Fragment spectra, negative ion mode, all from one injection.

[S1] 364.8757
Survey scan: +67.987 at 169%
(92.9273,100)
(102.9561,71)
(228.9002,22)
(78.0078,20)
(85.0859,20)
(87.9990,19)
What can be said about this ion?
Reads as inorganic or metal-containing ion. A better scan would help confirm this. tR 15.0 min. Energy setting: 35.

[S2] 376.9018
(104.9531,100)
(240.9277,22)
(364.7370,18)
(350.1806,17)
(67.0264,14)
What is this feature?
Reads as inorganic or metal-containing ion. The spectrum may be mixed. tR 15.0 min. Energy setting: 35.

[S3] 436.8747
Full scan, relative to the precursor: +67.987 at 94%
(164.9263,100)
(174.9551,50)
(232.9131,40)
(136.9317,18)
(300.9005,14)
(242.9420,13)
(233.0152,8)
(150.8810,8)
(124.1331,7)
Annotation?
Reads as inorganic or metal-containing ion. tR 15.0 min. Energy setting: 35.

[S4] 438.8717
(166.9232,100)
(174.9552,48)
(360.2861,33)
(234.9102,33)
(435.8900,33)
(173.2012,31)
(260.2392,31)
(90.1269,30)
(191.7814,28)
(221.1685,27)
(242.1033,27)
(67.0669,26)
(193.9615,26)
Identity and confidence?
Reads as inorganic or metal-containing ion. A better scan would help confirm this. The spectrum may be mixed. tR 15.0 min. Energy setting: 35.

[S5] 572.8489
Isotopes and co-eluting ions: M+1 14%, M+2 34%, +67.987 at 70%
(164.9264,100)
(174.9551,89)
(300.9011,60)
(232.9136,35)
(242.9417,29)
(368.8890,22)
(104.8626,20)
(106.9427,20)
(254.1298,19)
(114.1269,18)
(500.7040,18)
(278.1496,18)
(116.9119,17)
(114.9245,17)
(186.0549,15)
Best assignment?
Reads as inorganic or metal-containing ion. tR 15.0 min. Energy setting: 35.

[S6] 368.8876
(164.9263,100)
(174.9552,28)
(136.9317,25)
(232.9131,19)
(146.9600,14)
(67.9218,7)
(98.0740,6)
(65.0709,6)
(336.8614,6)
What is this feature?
Reads as inorganic or metal-containing ion. The spectrum may be mixed. tR 15.0 min. Energy setting: 35.

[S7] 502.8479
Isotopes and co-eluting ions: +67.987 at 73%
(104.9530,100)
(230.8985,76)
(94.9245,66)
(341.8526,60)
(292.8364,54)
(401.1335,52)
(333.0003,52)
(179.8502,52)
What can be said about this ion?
Reads as inorganic or metal-containing ion. tR 15.0 min. Energy setting: 35.

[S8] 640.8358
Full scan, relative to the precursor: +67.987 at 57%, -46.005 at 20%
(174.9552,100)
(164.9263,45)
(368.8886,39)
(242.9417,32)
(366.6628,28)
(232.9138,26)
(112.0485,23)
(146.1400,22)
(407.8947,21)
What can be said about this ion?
Reads as inorganic or metal-containing ion. tR 15.0 min. Energy setting: 35.

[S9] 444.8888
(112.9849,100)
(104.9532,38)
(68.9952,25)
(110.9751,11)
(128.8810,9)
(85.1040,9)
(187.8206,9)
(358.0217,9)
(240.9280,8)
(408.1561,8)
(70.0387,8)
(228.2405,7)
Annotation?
Reads as inorganic or metal-containing ion. The spectrum may be mixed. tR 15.0 min. Energy setting: 35.

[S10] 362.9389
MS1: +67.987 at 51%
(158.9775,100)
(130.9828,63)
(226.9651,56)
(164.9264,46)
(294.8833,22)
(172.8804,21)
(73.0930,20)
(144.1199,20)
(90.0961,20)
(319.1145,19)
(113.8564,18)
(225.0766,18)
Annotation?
Reads as inorganic or metal-containing ion. tR 15.0 min. Energy setting: 35.

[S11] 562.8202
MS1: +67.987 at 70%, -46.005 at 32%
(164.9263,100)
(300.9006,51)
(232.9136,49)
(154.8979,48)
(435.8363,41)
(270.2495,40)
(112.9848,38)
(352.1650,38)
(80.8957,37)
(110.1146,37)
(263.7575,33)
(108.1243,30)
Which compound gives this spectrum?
Reads as inorganic or metal-containing ion. tR 15.0 min. Energy setting: 35.

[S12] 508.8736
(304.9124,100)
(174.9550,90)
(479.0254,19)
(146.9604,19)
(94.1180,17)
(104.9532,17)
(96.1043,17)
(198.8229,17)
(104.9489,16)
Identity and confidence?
Reads as inorganic or metal-containing ion. The spectrum may be mixed. tR 15.0 min. Energy setting: 35.

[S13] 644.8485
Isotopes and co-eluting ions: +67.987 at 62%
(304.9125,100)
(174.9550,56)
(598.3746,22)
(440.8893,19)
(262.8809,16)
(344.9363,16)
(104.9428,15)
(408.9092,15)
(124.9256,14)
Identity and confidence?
Reads as inorganic or metal-containing ion. A better scan would help confirm this. tR 15.0 min. Energy setting: 35.

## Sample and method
Organism or sample type: Homo sapiens
MS platform: Obitrap ID-X Tribrid
This injection: material: tibial bone; time: 219 days post-mortem; decomposition stage: Skeletonised; method: HILIC, negative ESI, metabolomics; clinical group: deceased body donor
Title: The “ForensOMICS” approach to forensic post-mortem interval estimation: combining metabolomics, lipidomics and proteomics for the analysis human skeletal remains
